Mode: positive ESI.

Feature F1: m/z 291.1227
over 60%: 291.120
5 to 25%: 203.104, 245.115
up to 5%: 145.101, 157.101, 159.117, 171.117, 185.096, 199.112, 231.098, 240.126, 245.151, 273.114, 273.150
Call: Small ions: 171.117 C13H15+, 159.117 C12H15+, 157.101 C12H13+, 145.101 C11H13+. RT 218 s.

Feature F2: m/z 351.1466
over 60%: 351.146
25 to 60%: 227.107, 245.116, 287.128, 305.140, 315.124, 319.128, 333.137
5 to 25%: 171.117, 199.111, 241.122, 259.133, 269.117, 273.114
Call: Probably not a sample metabolite as such: calcium adduct ion, CaC12H29N3O4S+. Confidence 0.58. RT 206 s.

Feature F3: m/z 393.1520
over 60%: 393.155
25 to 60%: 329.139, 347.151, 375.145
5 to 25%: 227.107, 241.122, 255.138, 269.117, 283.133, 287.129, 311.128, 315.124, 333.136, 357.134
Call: Probably not a sample metabolite as such: calcium adduct ion, CaC15H31NO6S+. Confidence 0.52. RT 214 s.

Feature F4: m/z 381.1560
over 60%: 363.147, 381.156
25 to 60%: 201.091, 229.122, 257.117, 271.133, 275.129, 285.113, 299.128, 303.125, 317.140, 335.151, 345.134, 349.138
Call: C19H25O8+; most likely C19H24O8 as [M+H]+. No structure assigned. Confidence 0.95. RT 203 s.
Assigned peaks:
- 381.156 = C19H25O8+ precursor
- 345.134 = C19H21O6+ (loss of 2 H2O)
- 317.140 = C18H21O5+ (loss of CH2O2 + H2O)
- 299.128 = C18H19O4+ (loss of CH6O4)
- 285.113 = C17H17O4+ (loss of C2H8O4)
- 275.129 = C16H19O4+ (loss of C3H6O4)
- 271.133 = C17H19O3+ (loss of C2H6O5)
- 257.117 = C16H17O3+ (loss of C3H8O5)
- 229.122 = C15H17O2+ (loss of C4H8O6)
- 201.091 = C13H13O2+ (loss of C6H12O6)

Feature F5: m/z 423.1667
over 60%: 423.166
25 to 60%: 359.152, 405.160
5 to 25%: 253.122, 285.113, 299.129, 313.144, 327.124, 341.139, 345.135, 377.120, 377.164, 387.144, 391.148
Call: C21H27O9+; most likely C21H26O9 as [M+H]+. No structure assigned. Confidence 0.86. RT 207 s.
Assigned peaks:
- 423.166 = C21H27O9+ precursor
- 387.144 = C21H23O7+ (loss of 2 H2O)
- 341.139 = C20H21O5+ (loss of CH6O4)
- 327.124 = C19H19O5+ (loss of C2H8O4)
- 313.144 = C19H21O4+ (loss of C2H6O5)
- 299.129 = C18H19O4+ (loss of C3H8O5)
- 285.113 = C17H17O4+ (loss of C4H10O5)
- 253.122 = C17H17O2+ (loss of C4H10O7)

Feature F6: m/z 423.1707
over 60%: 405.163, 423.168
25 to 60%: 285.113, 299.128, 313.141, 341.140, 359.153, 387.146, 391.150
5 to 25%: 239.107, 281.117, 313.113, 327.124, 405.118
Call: Likely metal adduct ion. Confidence 0.84. RT 196 s.

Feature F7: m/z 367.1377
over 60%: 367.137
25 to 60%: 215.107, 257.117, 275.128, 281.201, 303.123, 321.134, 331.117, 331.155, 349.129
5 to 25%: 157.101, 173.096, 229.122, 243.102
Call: Ion formula probably C18H23O8+. Confidence 0.78. RT 217 s.
Assigned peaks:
- 367.137 = C18H23O8+ precursor
- 349.129 = C18H21O7+ (loss of H2O)
- 331.117 = C18H19O6+ (loss of 2 H2O)
- 321.134 = C17H21O6+ (loss of CH2O2)
- 303.123 = C17H19O5+ (loss of CH2O2 + H2O)
- 275.128 = C16H19O4+ (loss of C2H4O4)
- 257.117 = C16H17O3+ (loss of C2H6O5)
- 243.102 = C15H15O3+ (loss of C3H8O5)
- 229.122 = C15H17O2+ (loss of C3H6O6)
- 215.107 = C14H15O2+ (loss of C4H8O6)
- 173.096 = C12H13O+ (loss of C6H10O7)
- 157.101 = C12H13+

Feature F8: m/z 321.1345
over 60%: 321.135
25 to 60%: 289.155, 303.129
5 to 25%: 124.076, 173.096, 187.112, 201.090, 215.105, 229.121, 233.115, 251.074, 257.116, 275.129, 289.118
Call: The ion is C17H21O6+. This scan alone may not settle the call. RT 208 s.

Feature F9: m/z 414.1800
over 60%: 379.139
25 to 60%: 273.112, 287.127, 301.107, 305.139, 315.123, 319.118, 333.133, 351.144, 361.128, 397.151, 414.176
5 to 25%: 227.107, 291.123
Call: Likely metal adduct ion. Confidence 0.74. RT 199 s.

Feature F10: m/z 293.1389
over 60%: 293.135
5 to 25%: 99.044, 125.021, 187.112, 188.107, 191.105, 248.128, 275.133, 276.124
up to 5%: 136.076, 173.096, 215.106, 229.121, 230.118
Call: Small ions: 136.076 C8H10NO+, 99.044 C5H7O2+. Possible markers: 136.076 (tyrosine immonium). RT 212 s.

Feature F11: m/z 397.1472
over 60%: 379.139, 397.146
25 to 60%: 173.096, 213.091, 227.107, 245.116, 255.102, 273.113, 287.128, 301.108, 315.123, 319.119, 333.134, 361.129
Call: Probably not a sample metabolite as such: calcium adduct ion, CaC14H31NO7S+. Confidence 0.70. RT 202 s.

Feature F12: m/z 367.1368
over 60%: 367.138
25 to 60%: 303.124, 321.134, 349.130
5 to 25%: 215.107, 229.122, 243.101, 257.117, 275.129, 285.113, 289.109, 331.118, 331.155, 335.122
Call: C18H23O8+; most likely C18H22O8 as [M+H]+. No structure assigned. Confidence 0.94. RT 203 s.
Assigned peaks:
- 367.138 = C18H23O8+ precursor
- 331.118 = C18H19O6+ (loss of 2 H2O)
- 321.134 = C17H21O6+ (loss of CH2O2)
- 303.124 = C17H19O5+ (loss of CH2O2 + H2O)
- 285.113 = C17H17O4+ (loss of CH6O4)
- 275.129 = C16H19O4+ (loss of C2H4O4)
- 257.117 = C16H17O3+ (loss of C2H6O5)
- 243.101 = C15H15O3+ (loss of C3H8O5)
- 229.122 = C15H17O2+ (loss of C3H6O6)
- 215.107 = C14H15O2+ (loss of C4H8O6)

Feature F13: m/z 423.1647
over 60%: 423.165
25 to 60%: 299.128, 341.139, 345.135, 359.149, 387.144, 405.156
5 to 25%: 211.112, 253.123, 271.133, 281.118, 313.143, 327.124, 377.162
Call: C21H27O9+; most likely C21H26O9 as [M+H]+. No structure assigned. Confidence 0.86. RT 216 s.
Assigned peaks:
- 423.165 = C21H27O9+ precursor
- 405.156 = C21H25O8+ (loss of H2O)
- 387.144 = C21H23O7+ (loss of 2 H2O)
- 359.149 = C20H23O6+ (loss of CH2O2 + H2O)
- 345.135 = C19H21O6+ (loss of C2H6O3)
- 341.139 = C20H21O5+ (loss of CH6O4)
- 327.124 = C19H19O5+ (loss of C2H8O4)
- 313.143 = C19H21O4+ (loss of C2H6O5)
- 299.128 = C18H19O4+ (loss of C3H8O5)
- 281.118 = C18H17O3+ (loss of C3H10O6)
- 271.133 = C17H19O3+ (loss of C4H8O6)
- 253.123 = C17H17O2+ (loss of C4H10O7)
- 211.112 = C15H15O+

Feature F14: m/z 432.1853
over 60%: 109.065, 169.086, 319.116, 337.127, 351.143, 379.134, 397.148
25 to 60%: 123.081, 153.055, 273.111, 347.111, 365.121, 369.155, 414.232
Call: Ion formula probably C19H30NO10+. This ion alone may not settle the call. Confidence 0.81. RT 231 s.
Assigned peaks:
- 397.148 = C19H25O9+ (loss of H2O + NH3)
- 369.155 = C18H25O8+ (loss of CH5NO2)
- 351.143 = C18H23O7+ (loss of CH7NO3)
- 347.111 = C18H19O7+ (loss of CH11NO3)
- 337.127 = C17H21O7+ (loss of C2H9NO3)
- 273.111 = C16H17O4+ (loss of C3H13NO6)
- 169.086 = C9H13O3+
- 153.055 = C8H9O3+
- 109.065 = C7H9O+

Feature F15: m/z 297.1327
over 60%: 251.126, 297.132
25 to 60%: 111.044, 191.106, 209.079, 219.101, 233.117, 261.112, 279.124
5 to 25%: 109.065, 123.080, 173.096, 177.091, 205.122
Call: C15H21O6+; most likely C15H20O6 as [M+H]+. No structure assigned. Confidence 0.72. RT 198 s.
Assigned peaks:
- 297.132 = C15H21O6+ precursor
- 279.124 = C15H19O5+ (loss of H2O)
- 261.112 = C15H17O4+ (loss of 2 H2O)
- 233.117 = C14H17O3+ (loss of CH2O2 + H2O)
- 219.101 = C13H15O3+ (loss of C2H6O3)
- 205.122 = C13H17O2+ (loss of C2H4O4)
- 191.106 = C12H15O2+ (loss of C3H6O4)
- 177.091 = C11H13O2+ (loss of C4H8O4)
- 173.096 = C12H13O+ (loss of C3H8O5)
- 111.044 = C6H7O2+ (loss of C9H14O4)
- 109.065 = C7H9O+ (loss of C8H12O5)

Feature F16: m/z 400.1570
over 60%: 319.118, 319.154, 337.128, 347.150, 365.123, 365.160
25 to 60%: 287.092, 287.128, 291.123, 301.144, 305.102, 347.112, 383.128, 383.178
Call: No annotation. RT 211 s.

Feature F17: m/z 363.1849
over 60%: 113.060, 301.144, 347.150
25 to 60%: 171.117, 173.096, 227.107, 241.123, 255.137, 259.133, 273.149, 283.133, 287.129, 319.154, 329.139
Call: Small ions: 171.117 C13H15+, 113.060 C6H9O2+. RT 226 s.

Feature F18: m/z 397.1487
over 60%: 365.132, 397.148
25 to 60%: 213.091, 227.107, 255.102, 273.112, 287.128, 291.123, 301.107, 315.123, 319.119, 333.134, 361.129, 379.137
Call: C19H25O9+; most likely C19H24O9 as [M+H]+. No structure assigned. Confidence 0.93. RT 207 s.
Assigned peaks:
- 397.148 = C19H25O9+ precursor
- 379.137 = C19H23O8+ (loss of H2O)
- 361.129 = C19H21O7+ (loss of 2 H2O)
- 333.134 = C18H21O6+ (loss of CH2O2 + H2O)
- 319.119 = C17H19O6+ (loss of C2H6O3)
- 315.123 = C18H19O5+ (loss of CH6O4)
- 301.107 = C17H17O5+ (loss of C2H8O4)
- 291.123 = C16H19O5+ (loss of C3H6O4)
- 287.128 = C17H19O4+ (loss of C2H6O5)
- 273.112 = C16H17O4+ (loss of C3H8O5)
- 255.102 = C16H15O3+ (loss of C3H10O6)
- 227.107 = C15H15O2+ (loss of C4H10O7)
- 213.091 = C14H13O2+ (loss of C5H12O7)

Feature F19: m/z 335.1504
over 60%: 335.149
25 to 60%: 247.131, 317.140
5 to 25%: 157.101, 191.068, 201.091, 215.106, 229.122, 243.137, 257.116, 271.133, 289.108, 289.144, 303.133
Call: Ion formula probably C18H23O6+. This scan alone may not settle the call. Confidence 0.80. RT 215 s.
Assigned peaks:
- 335.149 = C18H23O6+ precursor
- 289.144 = C17H21O4+ (loss of CH2O2)
- 289.108 = C16H17O5+ (loss of C2H6O)
- 271.133 = C17H19O3+ (loss of CH2O2 + H2O)
- 257.116 = C16H17O3+ (loss of C2H6O3)
- 243.137 = C16H19O2+ (loss of C2H4O4)
- 229.122 = C15H17O2+ (loss of C3H6O4)
- 215.106 = C14H15O2+ (loss of C4H8O4)
- 201.091 = C13H13O2+ (loss of C5H10O4)
- 157.101 = C12H13+ (loss of C6H10O6)

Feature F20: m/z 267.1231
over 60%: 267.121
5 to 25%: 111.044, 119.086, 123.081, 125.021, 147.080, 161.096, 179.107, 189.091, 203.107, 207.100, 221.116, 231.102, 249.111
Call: Precursor loses 2 H2O to 231.102, CH2O2 + H2O to 203.107. Small ions: 119.086 C9H11+, 111.044 C6H7O2+. RT 211 s.

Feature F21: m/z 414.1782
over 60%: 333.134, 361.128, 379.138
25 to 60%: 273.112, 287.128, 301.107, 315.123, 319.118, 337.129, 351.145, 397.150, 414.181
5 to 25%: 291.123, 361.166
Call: Likely metal adduct ion. Confidence 0.74. RT 205 s.

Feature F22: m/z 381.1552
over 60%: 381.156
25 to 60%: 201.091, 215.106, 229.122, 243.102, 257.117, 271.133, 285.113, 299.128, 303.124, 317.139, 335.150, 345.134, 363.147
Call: C19H25O8+; most likely C19H24O8 as [M+H]+. No structure assigned. Confidence 0.90. RT 207 s.
Assigned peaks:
- 381.156 = C19H25O8+ precursor
- 345.134 = C19H21O6+ (loss of 2 H2O)
- 335.150 = C18H23O6+ (loss of CH2O2)
- 317.139 = C18H21O5+ (loss of CH2O2 + H2O)
- 299.128 = C18H19O4+ (loss of CH6O4)
- 285.113 = C17H17O4+ (loss of C2H8O4)
- 271.133 = C17H19O3+ (loss of C2H6O5)
- 257.117 = C16H17O3+ (loss of C3H8O5)
- 243.102 = C15H15O3+ (loss of C4H10O5)
- 229.122 = C15H17O2+ (loss of C4H8O6)
- 215.106 = C14H15O2+ (loss of C5H10O6)
- 201.091 = C13H13O2+ (loss of C6H12O6)

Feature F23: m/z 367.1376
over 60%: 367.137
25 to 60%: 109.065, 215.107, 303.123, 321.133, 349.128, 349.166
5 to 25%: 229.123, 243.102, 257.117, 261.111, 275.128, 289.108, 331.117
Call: C18H23O8+; most likely C18H22O8 as [M+H]+. No structure assigned. Confidence 0.89. RT 221 s.
Assigned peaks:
- 367.137 = C18H23O8+ precursor
- 349.128 = C18H21O7+ (loss of H2O)
- 331.117 = C18H19O6+ (loss of 2 H2O)
- 321.133 = C17H21O6+ (loss of CH2O2)
- 303.123 = C17H19O5+ (loss of CH2O2 + H2O)
- 289.108 = C16H17O5+ (loss of C2H6O3)
- 275.128 = C16H19O4+ (loss of C2H4O4)
- 261.111 = C15H17O4+ (loss of C3H6O4)
- 257.117 = C16H17O3+ (loss of C2H6O5)
- 243.102 = C15H15O3+ (loss of C3H8O5)
- 229.123 = C15H17O2+ (loss of C3H6O6)
- 215.107 = C14H15O2+ (loss of C4H8O6)
- 109.065 = C7H9O+

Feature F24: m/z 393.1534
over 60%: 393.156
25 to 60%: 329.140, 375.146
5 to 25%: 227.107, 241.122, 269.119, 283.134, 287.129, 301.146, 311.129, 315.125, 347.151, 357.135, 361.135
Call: C20H25O8+; most likely C20H24O8 as [M+H]+. No structure assigned. This scan alone may not settle the call. Confidence 0.77. RT 219 s.
Assigned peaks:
- 393.156 = C20H25O8+ precursor
- 311.129 = C19H19O4+ (loss of CH6O4)
- 241.122 = C16H17O2+ (loss of C4H8O6)
- 227.107 = C15H15O2+ (loss of C5H10O6)

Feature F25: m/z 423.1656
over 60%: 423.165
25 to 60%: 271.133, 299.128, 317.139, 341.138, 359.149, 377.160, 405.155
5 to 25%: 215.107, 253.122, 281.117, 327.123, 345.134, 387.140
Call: C21H27O9+; most likely C21H26O9 as [M+H]+. No structure assigned. Confidence 0.88. RT 225 s.
Assigned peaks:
- 423.165 = C21H27O9+ precursor
- 405.155 = C21H25O8+ (loss of H2O)
- 377.160 = C20H25O7+ (loss of CH2O2)
- 359.149 = C20H23O6+ (loss of CH2O2 + H2O)
- 345.134 = C19H21O6+ (loss of C2H6O3)
- 341.138 = C20H21O5+ (loss of CH6O4)
- 327.123 = C19H19O5+ (loss of C2H8O4)
- 317.139 = C18H21O5+ (loss of C3H6O4)
- 299.128 = C18H19O4+ (loss of C3H8O5)
- 281.117 = C18H17O3+ (loss of C3H10O6)
- 271.133 = C17H19O3+ (loss of C4H8O6)
- 253.122 = C17H17O2+ (loss of C4H10O7)
- 215.107 = C14H15O2+

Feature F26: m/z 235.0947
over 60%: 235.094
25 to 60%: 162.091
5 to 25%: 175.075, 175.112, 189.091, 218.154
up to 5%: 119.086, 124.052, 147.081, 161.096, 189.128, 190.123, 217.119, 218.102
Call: Ion formula probably C11H16NaO4+. This ion alone may not settle the call. RT 204 s.

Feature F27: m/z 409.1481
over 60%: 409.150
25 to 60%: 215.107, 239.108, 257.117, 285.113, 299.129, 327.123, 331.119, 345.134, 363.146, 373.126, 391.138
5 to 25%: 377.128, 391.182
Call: Tentatively Eurycomanone, C=C1C(O)C2(O)OCC34C(CC5C(C)=CC(=O)C(O)C5(C)C23)OC(=O)C(O)C14O (C20H24O9, [M+H]+). Confidence 0.56. RT 203 s.
Assigned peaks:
- 409.150 = C20H25O9+ precursor
- 391.138 = C20H23O8+ (loss of H2O)
- 345.134 = C19H21O6+ (loss of CH2O2 + H2O)
- 331.119 = C18H19O6+ (loss of C2H6O3)
- 327.123 = C19H19O5+ (loss of CH6O4)
- 299.129 = C18H19O4+ (loss of C2H6O5)
- 285.113 = C17H17O4+ (loss of C3H8O5)
- 257.117 = C16H17O3+ (loss of C4H8O6)
- 215.107 = C14H15O2+ (loss of C6H10O7)
Structure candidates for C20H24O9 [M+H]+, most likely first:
- Eurycomanone, C=C1C(O)C2(O)OCC34C(CC5C(C)=CC(=O)C(O)C5(C)C23)OC(=O)C(O)C14O 56%
- not listed 44%

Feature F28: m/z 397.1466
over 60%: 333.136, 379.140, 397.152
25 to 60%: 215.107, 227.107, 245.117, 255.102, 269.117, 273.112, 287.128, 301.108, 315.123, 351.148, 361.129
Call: C19H25O9+; most likely C19H24O9 as [M+H]+. No structure assigned. Confidence 0.97. RT 196 s.
Assigned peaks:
- 397.152 = C19H25O9+ precursor
- 379.140 = C19H23O8+ (loss of H2O)
- 361.129 = C19H21O7+ (loss of 2 H2O)
- 315.123 = C18H19O5+ (loss of CH6O4)
- 301.108 = C17H17O5+ (loss of C2H8O4)
- 287.128 = C17H19O4+ (loss of C2H6O5)
- 273.112 = C16H17O4+ (loss of C3H8O5)
- 269.117 = C17H17O3+ (loss of C2H8O6)
- 255.102 = C16H15O3+ (loss of C3H10O6)
- 245.117 = C15H17O3+ (loss of C4H8O6)
- 227.107 = C15H15O2+ (loss of C4H10O7)
- 215.107 = C14H15O2+ (loss of C5H10O7)

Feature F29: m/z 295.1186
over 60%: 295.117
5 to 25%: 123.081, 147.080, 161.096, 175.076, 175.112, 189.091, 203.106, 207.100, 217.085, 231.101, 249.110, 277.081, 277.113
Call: C15H19O6+; most likely C15H18O6 as [M+H]+. No structure assigned. Confidence 0.88. RT 199 s.
Assigned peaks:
- 295.117 = C15H19O6+ precursor
- 231.101 = C14H15O3+ (loss of CH2O2 + H2O)
- 217.085 = C13H13O3+ (loss of C2H6O3)
- 203.106 = C13H15O2+ (loss of C2H4O4)
- 189.091 = C12H13O2+ (loss of C3H6O4)
- 175.112 = C12H15O+ (loss of C3H4O5)
- 175.076 = C11H11O2+ (loss of C4H8O4)
- 161.096 = C11H13O+ (loss of C4H6O5)
- 147.080 = C10H11O+ (loss of C5H8O5)
Structure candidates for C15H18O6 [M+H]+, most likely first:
- Merrilactone A, CC12OC3C4(C)C(=O)OCC4(C)C4(CC1O)OC(=O)CC324 10%
- not listed 90%

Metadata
Source given for the study: environmental samples
MS platform: Q Exactive
Material: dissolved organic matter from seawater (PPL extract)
Method: C18 reverse phase, Q Exactive, positive ESI
Extract: solid phase extraction (PPL), methanol
Title: Lab ETNP 2017 and 2018
